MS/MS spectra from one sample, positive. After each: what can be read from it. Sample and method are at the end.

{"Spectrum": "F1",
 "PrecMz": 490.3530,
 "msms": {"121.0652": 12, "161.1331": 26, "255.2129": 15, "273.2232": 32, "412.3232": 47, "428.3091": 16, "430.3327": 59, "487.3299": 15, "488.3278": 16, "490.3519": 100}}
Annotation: Ion formula C29H48NO5+; adduct and structure open. Eluted at 250 s.

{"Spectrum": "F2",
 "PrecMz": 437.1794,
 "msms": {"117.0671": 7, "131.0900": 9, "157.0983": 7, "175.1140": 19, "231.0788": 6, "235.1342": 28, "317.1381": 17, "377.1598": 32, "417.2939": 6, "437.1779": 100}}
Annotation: Best ion formula, uncertain: C20H30NaO9+. Eluted at 250 s.

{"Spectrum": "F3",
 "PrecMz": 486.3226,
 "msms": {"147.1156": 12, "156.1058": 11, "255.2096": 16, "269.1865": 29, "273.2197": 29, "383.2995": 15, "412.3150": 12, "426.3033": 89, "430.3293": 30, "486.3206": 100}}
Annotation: Best ion formula, uncertain: C29H44NO5+. Eluted at 250 s.

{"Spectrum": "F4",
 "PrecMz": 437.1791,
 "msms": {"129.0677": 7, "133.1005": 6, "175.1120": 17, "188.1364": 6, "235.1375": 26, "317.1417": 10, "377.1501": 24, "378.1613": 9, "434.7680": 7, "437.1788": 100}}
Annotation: Ion formula C20H30NaO9+; adduct and structure open. This scan alone may not settle the call. Eluted at 251 s.

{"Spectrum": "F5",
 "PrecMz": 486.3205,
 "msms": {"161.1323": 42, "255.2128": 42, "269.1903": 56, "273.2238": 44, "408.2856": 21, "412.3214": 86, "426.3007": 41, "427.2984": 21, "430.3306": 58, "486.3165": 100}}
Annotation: Neutral losses: C2H4O2 to 426.3007, C2H2O3 to 412.3214. Low-mass fragments fit 161.1323 C12H17+. Eluted at 251 s.

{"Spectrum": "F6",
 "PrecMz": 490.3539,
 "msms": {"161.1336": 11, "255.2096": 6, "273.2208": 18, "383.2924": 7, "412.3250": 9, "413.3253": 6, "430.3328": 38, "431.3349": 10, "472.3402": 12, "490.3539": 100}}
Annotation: Ion formula C29H48NO5+; adduct and structure open. This scan alone may not settle the call. Eluted at 252 s.

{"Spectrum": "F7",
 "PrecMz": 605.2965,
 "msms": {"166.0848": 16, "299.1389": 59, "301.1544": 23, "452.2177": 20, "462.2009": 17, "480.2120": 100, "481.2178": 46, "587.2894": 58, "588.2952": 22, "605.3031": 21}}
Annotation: Ion C33H41N4O7+, likely [M+H]+ of C33H40N4O7; structure open. Class: Tetrapyrroles and derivatives. Estimated probability 0.95. Eluted at 252 s.
Peak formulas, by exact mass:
- 605.3031: C33H41N4O7+ (precursor)
- 587.2894: C33H39N4O6+
- 452.2177: C25H30N3O5+
- 301.1544: C17H21N2O3+
- 299.1389: C17H19N2O3+

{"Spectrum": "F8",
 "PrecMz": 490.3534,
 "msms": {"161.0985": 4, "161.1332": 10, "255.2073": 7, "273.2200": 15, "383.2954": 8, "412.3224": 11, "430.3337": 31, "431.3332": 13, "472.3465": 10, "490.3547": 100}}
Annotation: Ion C29H48NO5+, likely [M+H]+ of C29H47NO5; structure open. Class: Steroids and steroid derivatives. This scan alone may not settle the call. Estimated probability 0.89. Eluted at 252 s.
Peak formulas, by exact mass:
- 490.3547: C29H48NO5+ (precursor)
- 430.3337: C27H44NO3+
- 412.3224: C27H42NO2+
- 383.2954: C26H39O2+
- 161.1332: C12H17+

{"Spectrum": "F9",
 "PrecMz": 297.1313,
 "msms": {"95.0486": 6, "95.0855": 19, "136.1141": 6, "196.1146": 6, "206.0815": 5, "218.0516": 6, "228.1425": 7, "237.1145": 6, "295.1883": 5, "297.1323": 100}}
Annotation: Ion formula C13H22NaO6+; adduct and structure open. This scan alone may not settle the call. Eluted at 253 s.

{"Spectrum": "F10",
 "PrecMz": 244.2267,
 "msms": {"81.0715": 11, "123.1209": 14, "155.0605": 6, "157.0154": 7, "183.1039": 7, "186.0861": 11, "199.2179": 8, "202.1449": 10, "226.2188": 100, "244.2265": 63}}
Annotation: Ion formula C14H30NO2+; adduct and structure open. This scan alone may not settle the call. Eluted at 253 s.

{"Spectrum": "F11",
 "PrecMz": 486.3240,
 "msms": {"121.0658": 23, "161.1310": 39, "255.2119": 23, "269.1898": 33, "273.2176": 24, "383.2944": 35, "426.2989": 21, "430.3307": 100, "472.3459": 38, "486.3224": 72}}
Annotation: Best ion formula, uncertain: C29H44NO5+. This scan alone may not settle the call. Eluted at 253 s.

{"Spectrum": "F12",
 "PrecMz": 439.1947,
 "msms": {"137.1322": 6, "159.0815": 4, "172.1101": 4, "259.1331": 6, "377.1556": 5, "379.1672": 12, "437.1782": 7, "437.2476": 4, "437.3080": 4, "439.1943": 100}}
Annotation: Best ion formula, uncertain: C20H32NaO9+. This scan alone may not settle the call. Eluted at 254 s.

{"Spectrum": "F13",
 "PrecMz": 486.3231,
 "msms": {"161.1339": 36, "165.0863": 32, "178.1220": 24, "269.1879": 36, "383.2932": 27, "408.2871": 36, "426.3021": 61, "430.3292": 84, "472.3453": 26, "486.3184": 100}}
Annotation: Neutral losses: C2H4O2 to 426.3021. Eluted at 255 s.

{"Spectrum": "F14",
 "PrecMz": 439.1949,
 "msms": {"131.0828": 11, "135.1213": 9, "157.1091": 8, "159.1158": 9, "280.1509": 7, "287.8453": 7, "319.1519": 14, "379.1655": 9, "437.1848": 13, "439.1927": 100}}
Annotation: Best ion formula, uncertain: C20H32NaO9+. This scan alone may not settle the call. Eluted at 255 s.

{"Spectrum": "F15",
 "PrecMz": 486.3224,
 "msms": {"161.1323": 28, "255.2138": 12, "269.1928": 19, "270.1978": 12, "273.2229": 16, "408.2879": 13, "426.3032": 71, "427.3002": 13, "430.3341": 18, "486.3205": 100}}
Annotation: Best ion formula, uncertain: C29H44NO5+. Estimated probability 0.89. Eluted at 255 s.
Peak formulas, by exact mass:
- 486.3205: C29H44NO5+ (precursor)
- 430.3341: C27H44NO3+
- 426.3032: C27H40NO3+
- 408.2879: C24H40O5+•
- 273.2229: C19H29O+
- 270.1978: C19H26O+•
- 161.1323: C12H17+
Chance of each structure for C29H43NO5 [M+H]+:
- 19% CC(=O)OC12CCC3C4CC=C5CC(O)CCC5(C)C4C(=O)C3C1(C)N1CC(C)CC(O)C1C2C
- 81% none of these

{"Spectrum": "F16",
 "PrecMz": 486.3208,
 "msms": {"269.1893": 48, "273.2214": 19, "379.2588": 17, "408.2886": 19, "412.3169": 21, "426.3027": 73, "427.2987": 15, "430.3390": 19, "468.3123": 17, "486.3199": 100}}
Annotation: Best ion formula, uncertain: C29H44NO5+. This scan alone may not settle the call. Eluted at 256 s.

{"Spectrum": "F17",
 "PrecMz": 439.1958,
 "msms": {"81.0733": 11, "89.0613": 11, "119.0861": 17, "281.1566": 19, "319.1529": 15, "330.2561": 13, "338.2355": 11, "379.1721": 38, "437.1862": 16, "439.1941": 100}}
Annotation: Best ion formula, uncertain: C20H32NaO9+. This scan alone may not settle the call. Eluted at 256 s.

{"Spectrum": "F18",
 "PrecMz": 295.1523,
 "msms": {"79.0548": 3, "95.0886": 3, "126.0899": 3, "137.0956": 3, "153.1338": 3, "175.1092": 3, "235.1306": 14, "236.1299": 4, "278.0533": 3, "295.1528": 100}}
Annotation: Neutral losses: C2H4O2 to 235.1306. Low-mass fragments fit 79.0548 C6H7+. Eluted at 257 s.

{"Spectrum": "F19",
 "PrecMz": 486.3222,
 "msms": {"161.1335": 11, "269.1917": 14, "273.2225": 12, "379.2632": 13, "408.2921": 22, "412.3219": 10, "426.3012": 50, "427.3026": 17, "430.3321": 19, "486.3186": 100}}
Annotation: Neutral losses: C2H4O2 to 426.3012, C2H2O3 to 412.3219. Tentative formulas, best first: C29H44NO5+, score 0.55. Assuming C29H44NO5+: fragment formulas: 430.3321 C27H44NO3+, 426.3012 C27H40NO3+, 412.3219 C27H42NO2+, 408.2921 C27H38NO2+, 379.2632 C26H35O2+, 273.2225 C19H29O+, 269.1917 C19H25O+, 161.1335 C12H17+. Eluted at 257 s.

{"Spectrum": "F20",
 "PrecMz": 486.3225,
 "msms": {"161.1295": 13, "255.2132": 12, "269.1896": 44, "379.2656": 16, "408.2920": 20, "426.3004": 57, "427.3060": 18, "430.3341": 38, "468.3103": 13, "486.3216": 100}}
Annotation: Best ion formula, uncertain: C29H44NO5+. This scan alone may not settle the call. Estimated probability 0.88. Eluted at 258 s.
Peak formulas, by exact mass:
- 486.3216: C29H44NO5+ (precursor)
- 468.3103: C29H42NO4+
- 430.3341: C27H44NO3+
- 426.3004: C27H40NO3+
- 408.2920: C27H38NO2+
- 379.2656: C26H35O2+
- 269.1896: C19H25O+
Chance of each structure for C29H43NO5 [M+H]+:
- 15% CC(=O)OC12CCC3C4CC=C5CC(O)CCC5(C)C4C(=O)C3C1(C)N1CC(C)CC(O)C1C2C
- 85% none of these

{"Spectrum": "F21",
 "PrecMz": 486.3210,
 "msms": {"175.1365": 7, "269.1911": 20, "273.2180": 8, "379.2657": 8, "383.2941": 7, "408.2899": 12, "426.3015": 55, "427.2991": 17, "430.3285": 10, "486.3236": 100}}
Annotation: Best ion formula, uncertain: C29H44NO5+. This scan alone may not settle the call. Estimated probability 0.88. Eluted at 258 s.
Peak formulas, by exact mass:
- 486.3236: C29H44NO5+ (precursor)
- 426.3015: C27H40NO3+
- 408.2899: C27H38NO2+
- 383.2941: C26H39O2+
- 379.2657: C26H35O2+
- 269.1911: C19H25O+
- 175.1365: C12H17N+•
Chance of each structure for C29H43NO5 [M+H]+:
- 15% CC(=O)OC12CCC3C4CC=C5CC(O)CCC5(C)C4C(=O)C3C1(C)N1CC(C)CC(O)C1C2C
- 85% none of these

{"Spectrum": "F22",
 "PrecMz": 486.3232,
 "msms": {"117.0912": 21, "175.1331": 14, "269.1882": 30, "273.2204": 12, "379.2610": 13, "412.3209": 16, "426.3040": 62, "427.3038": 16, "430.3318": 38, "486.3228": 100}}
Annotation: Best ion formula, uncertain: C29H44NO5+. This scan alone may not settle the call. Eluted at 259 s.

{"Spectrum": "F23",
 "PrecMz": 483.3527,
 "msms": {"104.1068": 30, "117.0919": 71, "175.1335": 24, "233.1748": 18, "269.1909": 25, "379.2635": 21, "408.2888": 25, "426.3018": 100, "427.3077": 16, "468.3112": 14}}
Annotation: Best ion formula, uncertain: C24H51O9+. Eluted at 259 s.

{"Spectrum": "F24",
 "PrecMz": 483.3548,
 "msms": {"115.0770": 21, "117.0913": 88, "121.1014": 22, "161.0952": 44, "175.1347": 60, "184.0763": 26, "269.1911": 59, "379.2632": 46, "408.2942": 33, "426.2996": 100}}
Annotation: Ion formula C24H51O9+; adduct and structure open. This scan alone may not settle the call. Much of the strong signal is not assigned to this ion. Eluted at 260 s.

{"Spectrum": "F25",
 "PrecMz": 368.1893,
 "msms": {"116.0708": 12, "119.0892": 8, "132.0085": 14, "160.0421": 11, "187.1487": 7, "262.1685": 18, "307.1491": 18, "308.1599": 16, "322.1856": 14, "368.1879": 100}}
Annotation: Ion formula C19H30NO4S+; adduct and structure open. This scan alone may not settle the call. Eluted at 261 s.

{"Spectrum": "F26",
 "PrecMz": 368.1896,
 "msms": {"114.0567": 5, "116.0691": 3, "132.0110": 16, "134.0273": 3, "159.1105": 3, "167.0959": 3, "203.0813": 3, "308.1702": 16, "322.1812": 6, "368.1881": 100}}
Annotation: Ion formula C19H30NO4S+; adduct and structure open. This scan alone may not settle the call. Eluted at 262 s.

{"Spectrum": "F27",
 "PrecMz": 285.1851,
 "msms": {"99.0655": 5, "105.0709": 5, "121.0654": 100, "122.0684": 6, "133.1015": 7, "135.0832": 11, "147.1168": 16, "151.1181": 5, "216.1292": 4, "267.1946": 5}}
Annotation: [M+H]+ of C19H24O2; probably Androsta-1,4-Dien-3,17-Dione, CC12C=CC(=O)C=C1CCC1C2CCC2(C)C(=O)CCC12 or a near isomer. Estimated probability 0.89. Eluted at 262 s.
Peak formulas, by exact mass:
- 147.1168: C11H15+
- 133.1015: C10H13+
- 121.0654: C8H9O+
- 105.0709: C8H9+
Chance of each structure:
- 35% Androsta-1,4-Dien-3,17-Dione, CC12C=CC(=O)C=C1CCC1C2CCC2(C)C(=O)CCC12 as [M+H]+
- 8% CC12C=CC(=O)C=C1CCC1C2CCC2(C)C(O)CCC12O as [M+H-H2O]+
- 6% CC12CCC3C(CCC4=CC(=O)C=CC43C)C1CC(=O)C2 as [M+H]+
- 5% CC12C=CC(=O)C=C1CCC1C2CCC2(C)C(O)CC(O)C12 as [M+H-H2O]+ (in silico)
- 5% CC12C=CC(=O)C=C1CCC1C2CCC2(C)C(O)=CCC12 as [M+H]+
- 41% none of these

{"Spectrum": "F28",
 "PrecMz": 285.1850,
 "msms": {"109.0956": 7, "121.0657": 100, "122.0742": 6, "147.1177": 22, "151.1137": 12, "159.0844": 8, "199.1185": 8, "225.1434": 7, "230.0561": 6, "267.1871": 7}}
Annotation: Tentatively Androsta-1,4-Dien-3,17-Dione, CC12C=CC(=O)C=C1CCC1C2CCC2(C)C(=O)CCC12 or a related isomer (C19H24O2, [M+H]+). Estimated probability 0.67. Eluted at 264 s.
Peak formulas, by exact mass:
- 147.1177: C11H15+
- 121.0657: C8H9O+
Chance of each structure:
- 38% Androsta-1,4-Dien-3,17-Dione, CC12C=CC(=O)C=C1CCC1C2CCC2(C)C(=O)CCC12 as [M+H]+
- 9% CC12C=CC(=O)C=C1CCC1C2CCC2(C)C(O)CCC12O as [M+H-H2O]+
- 5% CC12CCC3C(CCC4=CC(=O)C=CC43C)C1CC(=O)C2 as [M+H]+
- 48% none of these

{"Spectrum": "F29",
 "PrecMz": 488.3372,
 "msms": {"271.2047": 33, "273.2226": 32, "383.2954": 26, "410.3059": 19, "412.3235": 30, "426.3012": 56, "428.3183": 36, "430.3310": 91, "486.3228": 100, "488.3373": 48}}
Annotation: Best ion formula, uncertain: C29H46NO5+. This scan alone may not settle the call. Estimated probability 0.88. Eluted at 264 s.
Peak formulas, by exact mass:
- 488.3373: C29H46NO5+ (precursor)
- 430.3310: C27H44NO3+
- 428.3183: C27H42NO3+
- 426.3012: C27H40NO3+
- 412.3235: C27H42NO2+
- 410.3059: C27H40NO2+
- 383.2954: C26H39O2+
- 273.2226: C19H29O+

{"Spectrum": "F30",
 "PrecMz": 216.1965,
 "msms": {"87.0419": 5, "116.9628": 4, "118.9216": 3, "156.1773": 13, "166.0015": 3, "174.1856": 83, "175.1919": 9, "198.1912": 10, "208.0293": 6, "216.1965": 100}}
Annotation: Ion C12H26NO2+, likely [M+H]+ of C12H25NO2; structure open. This scan alone may not settle the call. Estimated probability 0.89. Eluted at 264 s.
Peak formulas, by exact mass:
- 216.1965: C12H26NO2+ (precursor)
- 174.1856: C10H24NO+
Chance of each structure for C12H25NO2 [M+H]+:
- 13% CC(=O)NCCCCCCCCCCO (in silico)
- 5% CCCCCCCCN(CCO)C(C)=O (in silico)
- 82% none of these

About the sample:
Species: Homo sapiens
Instrument: maXis impact HD
Preparation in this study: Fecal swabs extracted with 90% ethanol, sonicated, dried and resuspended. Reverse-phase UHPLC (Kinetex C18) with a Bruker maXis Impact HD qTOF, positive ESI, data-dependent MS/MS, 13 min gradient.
Extract: 90% ethanol-water
Method: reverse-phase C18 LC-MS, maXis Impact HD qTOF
Material: stool (fecal swab)
Project: American Gut Phase 1 - Metabolomics
